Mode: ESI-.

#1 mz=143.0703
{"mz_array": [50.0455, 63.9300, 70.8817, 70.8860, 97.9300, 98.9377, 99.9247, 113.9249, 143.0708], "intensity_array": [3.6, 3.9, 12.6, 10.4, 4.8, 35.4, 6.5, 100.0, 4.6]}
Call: Likely inorganic or metal-containing ion. The spectrum may be mixed. Eluted at 2382 s. Energy setting: 21.5.

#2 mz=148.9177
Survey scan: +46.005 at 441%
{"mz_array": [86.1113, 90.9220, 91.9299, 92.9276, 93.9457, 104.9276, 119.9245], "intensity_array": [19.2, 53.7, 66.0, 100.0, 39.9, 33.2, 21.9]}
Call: Likely inorganic or metal-containing ion. Eluted at 2389 s. Energy setting: 21.5.

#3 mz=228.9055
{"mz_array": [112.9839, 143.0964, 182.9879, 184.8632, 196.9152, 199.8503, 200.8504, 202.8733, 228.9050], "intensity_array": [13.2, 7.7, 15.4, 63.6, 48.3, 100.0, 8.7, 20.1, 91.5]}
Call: Likely inorganic or metal-containing ion. The spectrum may be mixed. Eluted at 2388 s. Energy setting: 21.5.

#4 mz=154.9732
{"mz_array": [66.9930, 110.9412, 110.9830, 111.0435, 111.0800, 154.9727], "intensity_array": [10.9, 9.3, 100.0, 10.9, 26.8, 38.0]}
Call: Likely inorganic or metal-containing ion. The spectrum may be mixed. Eluted at 2386 s. Energy setting: 21.5.

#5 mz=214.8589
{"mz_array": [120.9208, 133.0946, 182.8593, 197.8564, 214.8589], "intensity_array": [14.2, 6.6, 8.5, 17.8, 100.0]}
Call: Likely inorganic or metal-containing ion. The spectrum may be mixed. Eluted at 2388 s. Energy setting: 21.5.

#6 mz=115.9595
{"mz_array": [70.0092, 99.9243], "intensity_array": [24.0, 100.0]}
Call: Likely inorganic or metal-containing ion. This scan alone may not settle the call. The spectrum may be mixed. Eluted at 2387 s. Energy setting: 21.5.

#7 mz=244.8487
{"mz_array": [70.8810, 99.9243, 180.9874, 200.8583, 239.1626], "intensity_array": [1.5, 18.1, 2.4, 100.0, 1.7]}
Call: Likely inorganic or metal-containing ion. This scan alone may not settle the call. Eluted at 2378 s. Energy setting: 21.5.

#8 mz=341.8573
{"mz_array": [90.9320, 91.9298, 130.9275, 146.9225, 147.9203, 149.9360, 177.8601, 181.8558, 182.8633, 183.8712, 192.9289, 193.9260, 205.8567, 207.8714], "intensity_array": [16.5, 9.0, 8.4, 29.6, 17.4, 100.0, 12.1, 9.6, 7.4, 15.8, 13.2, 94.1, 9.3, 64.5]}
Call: Likely inorganic or metal-containing ion. Eluted at 2390 s. Energy setting: 21.5.

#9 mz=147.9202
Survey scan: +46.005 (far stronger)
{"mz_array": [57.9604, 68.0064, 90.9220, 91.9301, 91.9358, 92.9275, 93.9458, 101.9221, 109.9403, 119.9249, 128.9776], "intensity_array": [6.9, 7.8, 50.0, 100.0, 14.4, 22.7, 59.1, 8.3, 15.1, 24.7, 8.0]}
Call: Likely inorganic or metal-containing ion. Eluted at 2378 s. Energy setting: 21.5.

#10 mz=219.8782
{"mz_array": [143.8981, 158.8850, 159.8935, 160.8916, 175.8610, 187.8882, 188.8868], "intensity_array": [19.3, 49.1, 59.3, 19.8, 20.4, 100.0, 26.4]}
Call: Likely inorganic or metal-containing ion. Eluted at 2375 s. Energy setting: 21.5.

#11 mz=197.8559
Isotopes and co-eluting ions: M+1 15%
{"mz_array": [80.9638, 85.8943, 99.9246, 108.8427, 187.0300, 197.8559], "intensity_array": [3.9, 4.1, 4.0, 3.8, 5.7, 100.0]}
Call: Likely inorganic or metal-containing ion. Eluted at 2388 s. Energy setting: 21.5.

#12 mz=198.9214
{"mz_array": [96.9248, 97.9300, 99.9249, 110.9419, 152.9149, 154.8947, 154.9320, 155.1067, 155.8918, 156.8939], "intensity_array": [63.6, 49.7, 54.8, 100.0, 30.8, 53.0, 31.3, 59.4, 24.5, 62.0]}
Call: Likely inorganic or metal-containing ion. The spectrum may be mixed. Eluted at 2381 s. Energy setting: 21.5.

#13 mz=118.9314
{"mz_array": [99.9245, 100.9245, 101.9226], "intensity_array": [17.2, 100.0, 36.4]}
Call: Likely inorganic or metal-containing ion. The spectrum may be mixed. Eluted at 2377 s. Energy setting: 21.5.

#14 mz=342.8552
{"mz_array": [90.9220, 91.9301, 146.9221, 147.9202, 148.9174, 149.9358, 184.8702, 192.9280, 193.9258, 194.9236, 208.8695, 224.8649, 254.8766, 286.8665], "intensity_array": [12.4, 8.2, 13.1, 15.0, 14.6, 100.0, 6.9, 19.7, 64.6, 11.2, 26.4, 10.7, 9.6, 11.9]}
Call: Likely inorganic or metal-containing ion. Eluted at 2390 s. Energy setting: 21.5.

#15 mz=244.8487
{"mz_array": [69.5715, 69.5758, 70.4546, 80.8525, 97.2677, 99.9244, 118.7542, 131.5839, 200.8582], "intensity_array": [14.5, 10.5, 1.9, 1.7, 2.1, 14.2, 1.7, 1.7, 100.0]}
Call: Likely inorganic or metal-containing ion. This scan alone may not settle the call. Eluted at 2390 s. Energy setting: 21.5.

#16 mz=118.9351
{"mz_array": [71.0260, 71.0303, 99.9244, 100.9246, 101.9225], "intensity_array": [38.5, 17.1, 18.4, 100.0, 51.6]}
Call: Likely inorganic or metal-containing ion. This scan alone may not settle the call. The spectrum may be mixed. Eluted at 2385 s. Energy setting: 21.5.

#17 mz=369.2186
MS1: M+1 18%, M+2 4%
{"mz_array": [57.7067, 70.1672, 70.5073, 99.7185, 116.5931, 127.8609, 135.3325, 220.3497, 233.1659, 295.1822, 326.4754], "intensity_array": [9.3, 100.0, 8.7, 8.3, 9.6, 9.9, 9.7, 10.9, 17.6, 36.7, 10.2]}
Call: Ion formula C22H29N2O3-; adduct and structure open. This scan alone may not settle the call. Some main peaks are unassigned, so the spectrum may be mixed. Eluted at 2380 s. Energy setting: 21.5.

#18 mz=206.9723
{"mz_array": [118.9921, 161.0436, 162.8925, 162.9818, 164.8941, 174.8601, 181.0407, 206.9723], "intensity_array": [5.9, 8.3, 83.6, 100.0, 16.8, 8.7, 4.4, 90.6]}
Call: Likely inorganic or metal-containing ion. The spectrum may be mixed. Eluted at 2389 s. Energy setting: 21.5.

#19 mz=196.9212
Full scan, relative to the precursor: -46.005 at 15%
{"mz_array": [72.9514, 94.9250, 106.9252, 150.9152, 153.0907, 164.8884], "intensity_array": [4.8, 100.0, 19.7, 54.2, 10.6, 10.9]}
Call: Likely inorganic or metal-containing ion. Eluted at 2390 s. Energy setting: 21.5.

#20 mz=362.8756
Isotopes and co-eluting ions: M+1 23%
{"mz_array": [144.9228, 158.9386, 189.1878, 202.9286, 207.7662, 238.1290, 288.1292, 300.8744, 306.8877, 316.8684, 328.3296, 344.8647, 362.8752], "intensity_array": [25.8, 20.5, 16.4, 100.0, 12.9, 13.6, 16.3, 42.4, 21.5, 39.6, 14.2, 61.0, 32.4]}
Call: Likely inorganic or metal-containing ion. Eluted at 2381 s. Energy setting: 21.5.

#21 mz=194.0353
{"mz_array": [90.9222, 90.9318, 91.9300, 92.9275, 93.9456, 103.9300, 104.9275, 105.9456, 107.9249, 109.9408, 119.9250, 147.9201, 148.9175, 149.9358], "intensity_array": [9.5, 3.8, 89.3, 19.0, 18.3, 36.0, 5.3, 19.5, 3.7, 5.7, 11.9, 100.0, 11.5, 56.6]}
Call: Likely inorganic or metal-containing ion. The spectrum may be mixed. Eluted at 2374 s. Energy setting: 21.5.

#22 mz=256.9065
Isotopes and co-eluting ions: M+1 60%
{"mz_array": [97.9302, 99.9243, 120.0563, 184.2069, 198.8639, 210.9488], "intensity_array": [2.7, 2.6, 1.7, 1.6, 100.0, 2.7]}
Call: Likely inorganic or metal-containing ion. This scan alone may not settle the call. Eluted at 2387 s. Energy setting: 21.5.

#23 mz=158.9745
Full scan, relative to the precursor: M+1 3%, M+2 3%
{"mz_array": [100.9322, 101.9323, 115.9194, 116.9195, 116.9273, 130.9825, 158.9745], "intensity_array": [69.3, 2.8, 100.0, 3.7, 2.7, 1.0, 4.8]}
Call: Likely inorganic or metal-containing ion. Eluted at 2378 s. Energy setting: 21.5.

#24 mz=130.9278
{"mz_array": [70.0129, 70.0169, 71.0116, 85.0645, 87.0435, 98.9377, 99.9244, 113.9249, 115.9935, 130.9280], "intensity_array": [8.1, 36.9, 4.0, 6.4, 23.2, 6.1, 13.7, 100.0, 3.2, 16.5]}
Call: Likely inorganic or metal-containing ion. Eluted at 2376 s. Energy setting: 21.5.

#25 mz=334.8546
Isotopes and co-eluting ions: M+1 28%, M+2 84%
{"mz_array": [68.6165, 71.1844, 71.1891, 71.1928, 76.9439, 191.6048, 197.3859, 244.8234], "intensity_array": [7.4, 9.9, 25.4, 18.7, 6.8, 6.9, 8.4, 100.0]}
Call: Likely inorganic or metal-containing ion. This scan alone may not settle the call. Eluted at 2376 s. Energy setting: 21.5.

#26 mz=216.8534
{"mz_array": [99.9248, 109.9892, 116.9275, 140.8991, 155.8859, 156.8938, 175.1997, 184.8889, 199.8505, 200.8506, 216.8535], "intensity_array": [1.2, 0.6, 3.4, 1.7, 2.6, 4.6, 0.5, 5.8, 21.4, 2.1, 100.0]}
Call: Likely inorganic or metal-containing ion. Eluted at 2387 s. Energy setting: 21.5.

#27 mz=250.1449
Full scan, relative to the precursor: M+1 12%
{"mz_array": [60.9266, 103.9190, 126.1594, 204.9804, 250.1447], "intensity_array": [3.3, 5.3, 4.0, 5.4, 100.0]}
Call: Ion formula probably C14H20NO3-. This scan alone may not settle the call. Eluted at 2377 s. Energy setting: 21.5.

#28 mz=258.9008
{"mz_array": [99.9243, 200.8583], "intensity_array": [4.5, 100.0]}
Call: Likely inorganic or metal-containing ion. This scan alone may not settle the call. Eluted at 2386 s. Energy setting: 21.5.

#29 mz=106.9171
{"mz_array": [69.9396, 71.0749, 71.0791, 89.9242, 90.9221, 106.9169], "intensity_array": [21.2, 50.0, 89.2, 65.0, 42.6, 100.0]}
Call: Likely inorganic or metal-containing ion. This scan alone may not settle the call. Eluted at 2383 s. Energy setting: 21.5.

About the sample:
Source: Solanum lycopersicum
Mass spectrometer: Thermo Q Exactive Plus Orbitrap
Study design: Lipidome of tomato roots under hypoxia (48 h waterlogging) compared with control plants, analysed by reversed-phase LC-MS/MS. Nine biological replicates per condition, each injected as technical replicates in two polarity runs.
Treatment: control (no waterlogging)
Strain: Moneymaker
Material: roots
Method: C30 reversed phase, negative mode
Extract: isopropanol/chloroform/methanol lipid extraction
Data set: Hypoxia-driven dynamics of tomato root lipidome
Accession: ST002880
